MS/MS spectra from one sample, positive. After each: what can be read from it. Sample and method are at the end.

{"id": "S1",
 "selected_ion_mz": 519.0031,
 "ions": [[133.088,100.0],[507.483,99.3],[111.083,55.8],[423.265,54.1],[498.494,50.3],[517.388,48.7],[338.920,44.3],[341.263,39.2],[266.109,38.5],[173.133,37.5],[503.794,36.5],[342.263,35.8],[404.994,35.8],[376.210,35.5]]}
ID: No formula scored well. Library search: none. Eluted at 6.1 min.

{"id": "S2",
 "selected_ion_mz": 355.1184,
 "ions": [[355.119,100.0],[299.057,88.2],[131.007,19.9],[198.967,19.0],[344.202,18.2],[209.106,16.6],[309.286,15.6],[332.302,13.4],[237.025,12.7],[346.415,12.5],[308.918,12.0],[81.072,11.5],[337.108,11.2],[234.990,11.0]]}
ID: Losses from the precursor: H2O to 337.108, C4H8 to 299.057. No formula scored well. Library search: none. Eluted at 6.1 min.

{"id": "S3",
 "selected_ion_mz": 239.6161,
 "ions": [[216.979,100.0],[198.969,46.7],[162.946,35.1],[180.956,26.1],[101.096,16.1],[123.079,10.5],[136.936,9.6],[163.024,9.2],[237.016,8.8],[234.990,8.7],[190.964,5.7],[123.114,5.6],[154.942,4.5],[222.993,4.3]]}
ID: Likely inorganic or metal-containing ion. Eluted at 6.1 min.

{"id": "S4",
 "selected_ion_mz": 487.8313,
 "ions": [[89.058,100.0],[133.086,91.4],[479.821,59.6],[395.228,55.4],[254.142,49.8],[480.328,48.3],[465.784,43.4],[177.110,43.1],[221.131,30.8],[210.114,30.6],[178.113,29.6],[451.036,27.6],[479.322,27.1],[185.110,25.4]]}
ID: Low-mass fragments fit 89.058 C4H9O2+. Often a marker: 89.058 (polyethylene glycol unit); isomers are possible. No formula scored well. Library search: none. Eluted at 6.5 min.

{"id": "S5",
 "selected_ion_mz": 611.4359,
 "ions": [[227.201,100.0,"C14H27O2+"],[255.232,15.8,"C16H31O2+"],[228.206,13.4],[103.074,6.1,"C5H11O2+"],[147.099,3.6]]}
ID: Best ion formula, uncertain: C31H63O11+. Eluted at 6.7 min.
Structure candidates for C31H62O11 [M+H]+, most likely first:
CCCCCCCCCCCC(=O)OCCOCCOCCOCCOCCOCCOCCOCCOCCOC 0.21
not listed 0.79

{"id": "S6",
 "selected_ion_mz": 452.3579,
 "ions": [[227.201,100.0,"C14H27O2+"],[452.358,12.9,"precursor"],[228.210,10.3],[241.204,9.1],[415.344,5.9],[373.240,5.4],[422.868,5.1],[284.139,4.2],[370.189,4.2],[247.242,4.2,"C18H31+"],[189.161,4.1],[395.258,4.1],[210.186,4.0,"C13H24NO+"],[257.156,3.9]]}
ID: Tentatively CCCCCCCCCCCC(=O)OCCOCCOCCOCCOCCOC or a related isomer (C23H46O7, [M+NH4]+). Likely class: Fatty Acyls. This scan alone may not settle the call. Eluted at 6.9 min.
Structure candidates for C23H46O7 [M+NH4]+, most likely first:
CCCCCCCCCCCC(=O)OCCOCCOCCOCCOCCOC 0.68
not listed 0.32

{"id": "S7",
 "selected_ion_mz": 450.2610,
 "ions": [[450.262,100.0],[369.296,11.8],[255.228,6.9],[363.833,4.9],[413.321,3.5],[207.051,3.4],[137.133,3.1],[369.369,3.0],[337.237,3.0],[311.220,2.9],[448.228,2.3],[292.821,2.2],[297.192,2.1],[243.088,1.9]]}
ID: Best ion formula, uncertain: C20H42NaO7S+. The selected precursor is its M+1 isotope peak. Eluted at 7.0 min.

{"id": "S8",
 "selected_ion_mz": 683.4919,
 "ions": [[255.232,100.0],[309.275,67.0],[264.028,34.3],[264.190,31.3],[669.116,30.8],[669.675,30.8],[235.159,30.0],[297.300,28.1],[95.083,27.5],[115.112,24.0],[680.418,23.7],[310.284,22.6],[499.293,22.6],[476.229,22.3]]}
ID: Best ion formula, uncertain: C35H71O12+. Another ion of the same compound would help confirm this. Some main peaks are unassigned, so the spectrum may be mixed. Eluted at 7.4 min.

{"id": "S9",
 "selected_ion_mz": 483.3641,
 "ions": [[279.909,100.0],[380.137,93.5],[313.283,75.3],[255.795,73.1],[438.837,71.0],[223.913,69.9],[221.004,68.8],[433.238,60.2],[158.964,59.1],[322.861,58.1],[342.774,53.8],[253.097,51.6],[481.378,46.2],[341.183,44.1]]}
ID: Best ion formula, uncertain: C26H52NaO6+. Another ion of the same compound would help confirm this. Eluted at 8.3 min.

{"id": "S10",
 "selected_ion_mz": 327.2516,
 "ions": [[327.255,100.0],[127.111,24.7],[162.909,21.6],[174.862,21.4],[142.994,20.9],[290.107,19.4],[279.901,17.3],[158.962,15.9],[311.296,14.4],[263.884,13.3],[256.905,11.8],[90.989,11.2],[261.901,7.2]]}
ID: Best ion formula, uncertain: C19H35O4+. This scan alone may not settle the call. Some main peaks are unassigned, so the spectrum may be mixed. Eluted at 8.8 min.

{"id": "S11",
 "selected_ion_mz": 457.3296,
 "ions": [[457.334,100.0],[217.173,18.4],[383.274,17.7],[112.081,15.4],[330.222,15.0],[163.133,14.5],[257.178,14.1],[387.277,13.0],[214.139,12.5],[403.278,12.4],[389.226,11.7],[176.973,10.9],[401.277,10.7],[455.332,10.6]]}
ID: Low-mass fragments fit 163.133 C8H19O3+. No formula scored well. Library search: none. Eluted at 9.0 min.

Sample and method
Organism: Homo sapiens
MS platform: maXis
Preparation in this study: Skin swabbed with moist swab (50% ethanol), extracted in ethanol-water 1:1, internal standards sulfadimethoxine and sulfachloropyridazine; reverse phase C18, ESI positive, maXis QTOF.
Clinical group: healthy
Material: facial skin swab
Extract: ethanol-water 1:1
Method: C18 reverse phase, ESI positive, maXis
Project: Shiseido skin samples
